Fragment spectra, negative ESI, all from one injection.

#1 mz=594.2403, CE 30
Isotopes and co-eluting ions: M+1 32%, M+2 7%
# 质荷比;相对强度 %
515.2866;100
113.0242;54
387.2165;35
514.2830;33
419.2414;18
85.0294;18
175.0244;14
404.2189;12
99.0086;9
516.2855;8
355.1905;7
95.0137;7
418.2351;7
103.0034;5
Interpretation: C26H44NO10S2-; most likely C26H45NO10S2 as [M-H]-. No structure assigned. Class: Steroids and steroid derivatives. This scan alone may not settle the call. Retention 287 s.
Candidates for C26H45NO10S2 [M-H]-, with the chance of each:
CC(CCC(=O)NCCS(=O)(=O)O)C1CCC2C3C(OS(=O)(=O)O)CC4CC(O)CCC4(C)C3CC(O)C12C (0.09)
CC(CCC(=O)NCCS(=O)(=O)O)C1CCC2C3C(OS(=O)(=O)O)C(O)C4CC(O)CCC4(C)C3CCC12C (0.08)
3-Sulfocholyltaurine, CC(CCC(=O)NCCS(=O)(=O)O)C1CCC2C3C(O)CC4CC(OS(=O)(=O)O)CCC4(C)C3CC(O)C12C (0.08)
other (0.75)

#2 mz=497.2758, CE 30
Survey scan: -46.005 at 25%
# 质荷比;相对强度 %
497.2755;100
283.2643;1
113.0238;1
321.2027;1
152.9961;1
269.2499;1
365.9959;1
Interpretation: Best ion formula, uncertain: C26H41O9-. Another ion of the same compound would help confirm this. Retention 287 s.

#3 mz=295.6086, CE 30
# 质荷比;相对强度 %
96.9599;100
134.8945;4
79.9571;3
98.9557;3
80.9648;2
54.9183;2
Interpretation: Reads as inorganic or metal-containing ion. Retention 290 s.

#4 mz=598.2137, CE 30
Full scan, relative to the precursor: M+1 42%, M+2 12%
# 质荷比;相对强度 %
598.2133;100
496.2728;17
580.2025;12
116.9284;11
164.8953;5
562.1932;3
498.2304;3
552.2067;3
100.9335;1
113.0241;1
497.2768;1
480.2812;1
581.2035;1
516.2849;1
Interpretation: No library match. No formula scored well. Precursor loses H2O to 580.2025, 2 H2O to 562.1932. Small ions: 113.0241 C5H5O3-. Retention 287 s.

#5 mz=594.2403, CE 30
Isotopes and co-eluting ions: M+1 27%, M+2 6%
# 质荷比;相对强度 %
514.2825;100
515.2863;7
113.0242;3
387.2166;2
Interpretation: C26H44NO10S2-; most likely C26H45NO10S2 as [M-H]-. No structure assigned. Class: Steroids and steroid derivatives. Retention 286 s.
Candidates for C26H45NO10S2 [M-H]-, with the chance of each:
CC(CCC(=O)NCCS(=O)(=O)O)C1CCC2C3C(OS(=O)(=O)O)CC4CC(O)CCC4(C)C3CC(O)C12C (0.12)
CC(CCC(=O)NCCS(=O)(=O)O)C1CCC2C3C(OS(=O)(=O)O)C(O)C4CC(O)CCC4(C)C3CCC12C (0.10)
3-Sulfocholyltaurine, CC(CCC(=O)NCCS(=O)(=O)O)C1CCC2C3C(O)CC4CC(OS(=O)(=O)O)CCC4(C)C3CC(O)C12C (0.10)
other (0.68)

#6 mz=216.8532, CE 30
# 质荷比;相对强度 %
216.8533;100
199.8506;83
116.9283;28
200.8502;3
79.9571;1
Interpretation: Reads as inorganic or metal-containing ion. Retention 287 s.

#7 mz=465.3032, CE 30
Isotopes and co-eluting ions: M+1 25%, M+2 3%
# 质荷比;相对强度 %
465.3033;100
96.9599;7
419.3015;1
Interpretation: [M-H]- of C27H46O4S; probably cholesterol sulfate, CC(C)CCCC(C)C1CCC2C3CC=C4CC(OS(=O)(=O)O)CCC4(C)C3CCC12C or a near isomer. Class: Steroids and steroid derivatives. This scan alone may not settle the call. Retention 287 s.
Candidates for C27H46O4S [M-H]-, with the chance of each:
cholesterol sulfate, CC(C)CCCC(C)C1CCC2C3CC=C4CC(OS(=O)(=O)O)CCC4(C)C3CCC12C (0.38)
CC(CCC(C)(C)C)C1CCC2C3CC=C4CC(OS(=O)(=O)O)CCC4(C)C3CCC12C (0.04)
CC(C)CCCC(C)C1CC2C3CC=C4CC(OS(=O)(=O)O)CCC4(C)C3CCC2(C)C1 (0.03)
CC(C)CCCC(C)C1CCC2C3CC=C4CCCC(OS(=O)(=O)O)C4(C)C3CCC12C (0.03)
other (0.52)

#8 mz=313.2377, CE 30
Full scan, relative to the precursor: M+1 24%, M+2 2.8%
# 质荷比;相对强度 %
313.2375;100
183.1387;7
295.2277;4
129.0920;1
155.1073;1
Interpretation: Main product ions: 295.2277 C18H31O3-, 183.1387 C11H19O2-. C18H33O4-; most likely C18H34O4 as [M-H]-. No structure assigned. Class: Fatty Acyls. Retention 289 s.

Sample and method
Species: Mus musculus
Mass spectrometer: Thermo Orbitrap Exploris 120
Extract: 80% methanol-water
Material: ileal contents
Strain: C57BL/6J
Treatment: sodium fluoride (gavage)
Dose: 12 mg/kg
Time: 8 weeks
Project: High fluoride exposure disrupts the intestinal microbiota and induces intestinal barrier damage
